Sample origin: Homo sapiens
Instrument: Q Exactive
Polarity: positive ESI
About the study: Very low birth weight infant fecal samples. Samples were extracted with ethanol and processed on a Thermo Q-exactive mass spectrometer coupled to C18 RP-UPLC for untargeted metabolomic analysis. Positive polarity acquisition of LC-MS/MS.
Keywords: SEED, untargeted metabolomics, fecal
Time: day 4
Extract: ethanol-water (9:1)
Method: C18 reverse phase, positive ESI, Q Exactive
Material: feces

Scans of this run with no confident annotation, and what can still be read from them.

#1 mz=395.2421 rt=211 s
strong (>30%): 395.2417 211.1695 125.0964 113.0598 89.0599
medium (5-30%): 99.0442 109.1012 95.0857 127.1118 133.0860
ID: Ranked ion formulas (unconfirmed): C22H35O6+ (96% of fragment height). Under C22H35O6+: main product ions: 211.1695 C13H23O2+, 127.1118 C8H15O+, 125.0964 C8H13O+, 113.0598 C6H9O2+, 109.1012 C8H13+, 99.0442 C5H7O2+, 95.0857 C7H11+. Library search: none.

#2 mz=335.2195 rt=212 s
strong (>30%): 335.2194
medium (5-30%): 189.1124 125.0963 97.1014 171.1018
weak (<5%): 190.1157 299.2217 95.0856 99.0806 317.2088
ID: Precursor loses H2O to 317.2088. By mass alone: 97.1014 C7H13+, 95.0856 C7H11+. Ranked ion formulas (unconfirmed): C18H32NaO4+ (95% of fragment height); C15H31N2O6+ (90% of fragment height). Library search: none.

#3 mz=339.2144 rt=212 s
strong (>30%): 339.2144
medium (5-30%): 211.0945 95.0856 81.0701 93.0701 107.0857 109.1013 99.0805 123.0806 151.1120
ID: By mass alone: 109.1013 C8H13+, 107.0857 C8H11+, 95.0856 C7H11+, 93.0701 C7H9+, 81.0701 C6H9+. Formula: undetermined. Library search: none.

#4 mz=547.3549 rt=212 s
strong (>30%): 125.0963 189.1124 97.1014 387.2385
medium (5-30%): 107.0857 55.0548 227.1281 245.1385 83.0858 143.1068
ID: By mass alone: 107.0857 C8H11+, 97.1014 C7H13+, 83.0858 C6H11+, 55.0548 C4H7+. Formula: undetermined. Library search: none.

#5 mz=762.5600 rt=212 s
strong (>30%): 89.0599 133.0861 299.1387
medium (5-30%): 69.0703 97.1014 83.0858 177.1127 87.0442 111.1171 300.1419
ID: Tentative composition C37H80NO14+.
Peaks:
  69.0703 C5H9+
  83.0858 C6H11+
  87.0442 C4H7O2+
  89.0599 C4H9O2+
  97.1014 C7H13+
  111.1171 C8H15+
  133.0861 C6H13O3+
  177.1127 C8H17O4+
  299.1387 C14H21NO6+•

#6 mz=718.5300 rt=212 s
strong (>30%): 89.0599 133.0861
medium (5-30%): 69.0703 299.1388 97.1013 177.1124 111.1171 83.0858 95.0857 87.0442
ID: Tentatively CCCCCCCCCCCOCCOCCOCCOCCOCCOCCOCCOCCOCCOCCOCCOCCO or a related isomer (C35H72O13, [M+NH4]+).
Ranked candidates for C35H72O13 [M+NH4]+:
  CCCCCCCCCCCOCCOCCOCCOCCOCCOCCOCCOCCOCCOCCOCCOCCO 0.24
  not listed 0.76
Peaks:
  69.0703 C5H9+
  83.0858 C6H11+
  87.0442 C4H7O2+
  89.0599 C4H9O2+
  95.0857 C7H11+
  97.1013 C7H13+
  111.1171 C8H15+
  133.0861 C6H13O3+
  177.1124 C8H17O4+

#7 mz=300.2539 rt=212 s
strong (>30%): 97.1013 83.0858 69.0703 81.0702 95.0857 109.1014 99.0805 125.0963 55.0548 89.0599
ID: Tentative composition C17H34NO3+.
Peaks:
  55.0548 C4H7+
  69.0703 C5H9+
  81.0702 C6H9+
  83.0858 C6H11+
  95.0857 C7H11+
  97.1013 C7H13+
  99.0805 C6H11O+
  109.1014 C8H13+
  125.0963 C8H13O+

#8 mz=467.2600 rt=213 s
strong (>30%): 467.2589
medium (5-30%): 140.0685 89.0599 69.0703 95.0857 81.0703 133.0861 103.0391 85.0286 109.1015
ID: By mass alone: 109.1015 C8H13+, 103.0391 C4H7O3+, 95.0857 C7H11+, 89.0599 C4H9O2+, 85.0286 C4H5O2+, 81.0703 C6H9+, 69.0703 C5H9+. Formula: undetermined. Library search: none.

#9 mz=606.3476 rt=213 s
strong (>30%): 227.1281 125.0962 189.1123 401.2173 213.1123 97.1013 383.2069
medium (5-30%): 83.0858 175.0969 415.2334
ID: Tentative composition C29H52NO12+.
Peaks:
  83.0858 C6H11+
  97.1013 C7H13+
  125.0962 C8H13O+
  175.0969 C8H15O4+
  189.1123 C9H17O4+
  213.1123 C11H17O4+
  227.1281 C12H19O4+
  383.2069 C20H31O7+
  401.2173 C20H33O8+
  415.2334 C21H35O8+

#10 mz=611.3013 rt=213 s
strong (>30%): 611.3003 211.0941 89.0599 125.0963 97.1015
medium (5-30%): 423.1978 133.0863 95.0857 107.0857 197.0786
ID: Tentative composition C29H48NaO12+.
Peaks:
  89.0599 C4H9O2+
  95.0857 C7H11+
  97.1015 C7H13+
  107.0857 C8H11+
  125.0963 C8H13O+
  133.0863 C6H13O3+
  197.0786 C8H14NaO4+
  211.0941 C9H16NaO4+
  423.1978 C20H32NaO8+
  611.3003 precursor

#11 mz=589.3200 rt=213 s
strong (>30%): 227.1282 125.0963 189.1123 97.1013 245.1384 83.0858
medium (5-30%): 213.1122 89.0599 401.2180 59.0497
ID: Tentative composition C29H49O12+.
Peaks:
  59.0497 C3H7O+
  83.0858 C6H11+
  89.0599 C4H9O2+
  97.1013 C7H13+
  125.0963 C8H13O+
  189.1123 C9H17O4+
  213.1122 C11H17O4+
  227.1282 C12H19O4+
  245.1384 C12H21O5+
  401.2180 C20H33O8+

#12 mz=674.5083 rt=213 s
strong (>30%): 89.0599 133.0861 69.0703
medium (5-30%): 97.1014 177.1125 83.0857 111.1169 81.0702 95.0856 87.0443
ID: Tentatively CCCCCCCCCCCOCCOCCOCCOCCOCCOCCOCCOCCOCCOCCOCCO or a related isomer (C33H68O12, [M+NH4]+).
Peaks:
  69.0703 C5H9+
  81.0702 C6H9+
  83.0857 C6H11+
  87.0443 C4H7O2+
  89.0599 C4H9O2+
  95.0856 C7H11+
  97.1014 C7H13+
  111.1169 C8H15+
  133.0861 C6H13O3+
  177.1125 C8H17O4+

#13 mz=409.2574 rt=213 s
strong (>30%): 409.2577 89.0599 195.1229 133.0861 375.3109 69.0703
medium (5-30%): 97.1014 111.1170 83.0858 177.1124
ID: Tentative composition C21H38NaO6+. This ion alone may not settle the call.
Peaks:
  69.0703 C5H9+
  83.0858 C6H11+
  97.1014 C7H13+
  111.1170 C8H15+
  195.1229 C8H19O5+
  409.2577 precursor

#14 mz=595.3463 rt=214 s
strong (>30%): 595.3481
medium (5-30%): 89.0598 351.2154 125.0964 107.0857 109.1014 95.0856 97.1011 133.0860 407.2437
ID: Tentative composition C32H51O10+. This scan alone may not settle the call.
Peaks:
  89.0598 C4H9O2+
  95.0856 C7H11+
  97.1011 C7H13+
  107.0857 C8H11+
  109.1014 C8H13+
  125.0964 C8H13O+
  133.0860 C6H13O3+
  351.2154 C20H31O5+
  407.2437 C23H35O6+
  595.3481 precursor

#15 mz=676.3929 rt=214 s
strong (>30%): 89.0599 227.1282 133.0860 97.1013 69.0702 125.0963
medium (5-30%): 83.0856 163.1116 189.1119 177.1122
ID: By mass alone: 97.1013 C7H13+, 89.0599 C4H9O2+, 83.0856 C6H11+, 69.0702 C5H9+. Ranked ion formulas (unconfirmed): C33H58NO13+ (96% of fragment height). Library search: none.

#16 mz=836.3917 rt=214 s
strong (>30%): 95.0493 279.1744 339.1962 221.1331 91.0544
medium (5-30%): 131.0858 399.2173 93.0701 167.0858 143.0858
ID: By mass alone: 143.0858 C11H11+, 131.0858 C10H11+, 93.0701 C7H9+, 91.0544 C7H7+. Formula: undetermined. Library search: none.

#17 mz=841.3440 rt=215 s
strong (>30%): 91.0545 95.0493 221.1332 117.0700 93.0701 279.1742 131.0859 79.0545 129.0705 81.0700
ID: By mass alone: 131.0859 C10H11+, 129.0705 C10H9+, 117.0700 C9H9+, 93.0701 C7H9+, 91.0545 C7H7+, 81.0700 C6H9+, 79.0545 C6H7+. Formula: undetermined. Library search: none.

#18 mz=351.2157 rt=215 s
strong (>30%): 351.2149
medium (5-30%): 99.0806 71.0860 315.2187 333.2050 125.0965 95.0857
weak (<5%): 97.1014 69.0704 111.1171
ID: Tentative composition C20H31O5+. This scan alone may not settle the call.
Peaks:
  69.0704 C5H9+
  71.0860 C5H11+
  95.0857 C7H11+
  97.1014 C7H13+
  99.0806 C6H11O+
  111.1171 C8H15+
  125.0965 C8H13O+
  333.2050 C20H29O4+ (H2O lost)
  351.2149 precursor

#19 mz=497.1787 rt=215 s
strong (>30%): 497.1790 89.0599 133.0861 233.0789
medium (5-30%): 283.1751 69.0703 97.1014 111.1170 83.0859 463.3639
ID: Likely formula C25H30O9 ([M+Na]+, ion C25H30NaO9+). This scan alone may not settle the call.
Peaks:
  69.0703 C5H9+
  83.0859 C6H11+
  89.0599 C4H9O2+
  97.1014 C7H13+
  111.1170 C8H15+
  133.0861 C6H13O3+
  233.0789 C11H14NaO4+
  497.1790 precursor

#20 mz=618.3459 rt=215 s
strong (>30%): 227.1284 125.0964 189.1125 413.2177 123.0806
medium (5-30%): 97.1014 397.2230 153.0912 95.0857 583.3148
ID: By mass alone: 97.1014 C7H13+, 95.0857 C7H11+. Ranked ion formulas (unconfirmed): C30H52NO12+ (96% of fragment height). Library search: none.

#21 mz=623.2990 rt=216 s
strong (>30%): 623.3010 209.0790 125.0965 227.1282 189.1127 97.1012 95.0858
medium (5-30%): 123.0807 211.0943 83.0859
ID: Tentative composition C30H48NaO12+.
Peaks:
  83.0859 C6H11+
  95.0858 C7H11+
  97.1012 C7H13+
  123.0807 C8H11O+
  125.0965 C8H13O+
  189.1127 C9H17O4+
  209.0790 C9H14NaO4+
  211.0943 C9H16NaO4+
  227.1282 C12H19O4+
  623.3010 precursor

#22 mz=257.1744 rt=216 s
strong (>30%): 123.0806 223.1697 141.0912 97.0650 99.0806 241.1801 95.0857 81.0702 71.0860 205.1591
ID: Tentative composition C14H25O4+.
Peaks:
  71.0860 C5H11+
  81.0702 C6H9+
  95.0857 C7H11+
  97.0650 C6H9O+
  99.0806 C6H11O+
  123.0806 C8H11O+
  141.0912 C8H13O2+

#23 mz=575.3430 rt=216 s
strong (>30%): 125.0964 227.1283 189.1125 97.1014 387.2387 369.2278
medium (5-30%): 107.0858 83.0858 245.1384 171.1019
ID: Tentative composition C29H51O11+.
Peaks:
  83.0858 C6H11+
  97.1014 C7H13+
  107.0858 C8H11+
  125.0964 C8H13O+
  171.1019 C9H15O3+
  189.1125 C9H17O4+
  227.1283 C12H19O4+
  245.1384 C12H21O5+
  369.2278 C20H33O6+
  387.2387 C20H35O7+

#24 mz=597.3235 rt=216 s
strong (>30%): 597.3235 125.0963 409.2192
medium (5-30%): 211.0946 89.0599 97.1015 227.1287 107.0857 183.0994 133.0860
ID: Tentative composition C29H50NaO11+.
Peaks:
  89.0599 C4H9O2+
  97.1015 C7H13+
  107.0857 C8H11+
  125.0963 C8H13O+
  133.0860 C6H13O3+
  183.0994 C8H16NaO3+
  211.0946 C9H16NaO4+
  227.1287 C12H19O4+
  409.2192 C20H34NaO7+
  597.3235 precursor

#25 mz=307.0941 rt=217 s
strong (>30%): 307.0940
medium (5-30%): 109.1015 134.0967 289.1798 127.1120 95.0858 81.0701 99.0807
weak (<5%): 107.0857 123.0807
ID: Likely formula C17H16O4 ([M+Na]+, ion C17H16NaO4+).
Peaks:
  81.0701 C6H9+
  95.0858 C7H11+
  99.0807 C6H11O+
  107.0857 C8H11+
  123.0807 C8H11O+
  307.0940 precursor

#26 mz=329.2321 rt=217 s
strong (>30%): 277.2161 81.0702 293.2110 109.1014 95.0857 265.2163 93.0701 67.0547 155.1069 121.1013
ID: The ion is C18H33O5+.
Peaks:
  67.0547 C5H7+
  81.0702 C6H9+
  93.0701 C7H9+
  95.0857 C7H11+
  109.1014 C8H13+
  121.1013 C9H13+
  155.1069 C9H15O2+
  265.2163 C17H29O2+ (CH2O2 + H2O lost)
  293.2110 C18H29O3+ (2 H2O lost)

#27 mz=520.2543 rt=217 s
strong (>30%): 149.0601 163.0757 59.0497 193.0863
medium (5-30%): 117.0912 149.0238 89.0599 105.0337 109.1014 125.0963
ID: Tentative composition C27H38NO9+.
Peaks:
  59.0497 C3H7O+
  89.0599 C4H9O2+
  105.0337 C7H5O+
  109.1014 C8H13+
  117.0912 C6H13O2+
  125.0963 C8H13O+
  149.0238 C8H5O3+
  149.0601 C9H9O2+
  163.0757 C10H11O2+
  193.0863 C11H13O3+

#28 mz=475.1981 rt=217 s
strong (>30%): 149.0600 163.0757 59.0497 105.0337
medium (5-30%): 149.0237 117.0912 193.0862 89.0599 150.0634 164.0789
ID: Tentatively O=C(OCCOCCOCCOCCOCCOC(=O)c1ccccc1)C(=O)c1ccccc1 or a related isomer (C25H30O9, [M+H]+).
Ranked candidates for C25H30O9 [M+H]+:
  O=C(OCCOCCOCCOCCOCCOC(=O)c1ccccc1)C(=O)c1ccccc1 0.16
  not listed 0.84
Peaks:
  59.0497 C3H7O+
  89.0599 C4H9O2+
  105.0337 C7H5O+
  117.0912 C6H13O2+
  149.0237 C8H5O3+
  149.0600 C9H9O2+
  163.0757 C10H11O2+
  193.0862 C11H13O3+

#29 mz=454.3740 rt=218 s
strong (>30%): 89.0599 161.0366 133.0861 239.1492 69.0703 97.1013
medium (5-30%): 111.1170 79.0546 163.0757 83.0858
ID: Likely formula C23H48O7 ([M+NH4]+, ion C23H52NO7+). This scan alone may not settle the call.
Peaks:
  69.0703 C5H9+
  79.0546 C6H7+
  83.0858 C6H11+
  89.0599 C4H9O2+
  97.1013 C7H13+
  111.1170 C8H15+
  133.0861 C6H13O3+
  163.0757 C10H11O2+
  239.1492 C10H23O6+

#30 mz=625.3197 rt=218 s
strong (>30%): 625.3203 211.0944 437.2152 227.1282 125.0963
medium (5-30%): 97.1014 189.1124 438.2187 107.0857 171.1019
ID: Tentative composition C30H50NaO12+.
Peaks:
  97.1014 C7H13+
  107.0857 C8H11+
  125.0963 C8H13O+
  171.1019 C9H15O3+
  189.1124 C9H17O4+
  211.0944 C9H16NaO4+
  227.1282 C12H19O4+
  625.3203 precursor

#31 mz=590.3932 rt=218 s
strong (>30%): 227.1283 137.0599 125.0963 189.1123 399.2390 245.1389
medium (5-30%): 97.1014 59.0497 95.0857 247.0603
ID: By mass alone: 97.1014 C7H13+, 95.0857 C7H11+, 59.0497 C3H7O+. Ranked ion formulas (unconfirmed): C30H56NO10+ (100% of fragment height). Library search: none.

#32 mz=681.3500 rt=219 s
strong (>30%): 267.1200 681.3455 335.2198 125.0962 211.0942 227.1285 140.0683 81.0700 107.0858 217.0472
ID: By mass alone: 107.0858 C8H11+, 81.0700 C6H9+. Formula: undetermined. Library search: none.

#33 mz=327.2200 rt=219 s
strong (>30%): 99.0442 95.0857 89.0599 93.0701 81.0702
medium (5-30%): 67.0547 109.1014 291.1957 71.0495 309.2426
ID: By mass alone: 109.1014 C8H13+, 95.0857 C7H11+, 93.0701 C7H9+, 89.0599 C4H9O2+, 81.0702 C6H9+, 71.0495 C4H7O+, 67.0547 C5H7+. Formula: undetermined. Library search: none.

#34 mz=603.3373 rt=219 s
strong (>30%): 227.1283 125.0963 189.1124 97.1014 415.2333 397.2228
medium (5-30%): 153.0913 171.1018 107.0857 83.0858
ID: Tentative composition C30H51O12+.
Peaks:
  83.0858 C6H11+
  97.1014 C7H13+
  107.0857 C8H11+
  125.0963 C8H13O+
  153.0913 C9H13O2+
  171.1018 C9H15O3+
  189.1124 C9H17O4+
  227.1283 C12H19O4+
  397.2228 C21H33O7+
  415.2333 C21H35O8+
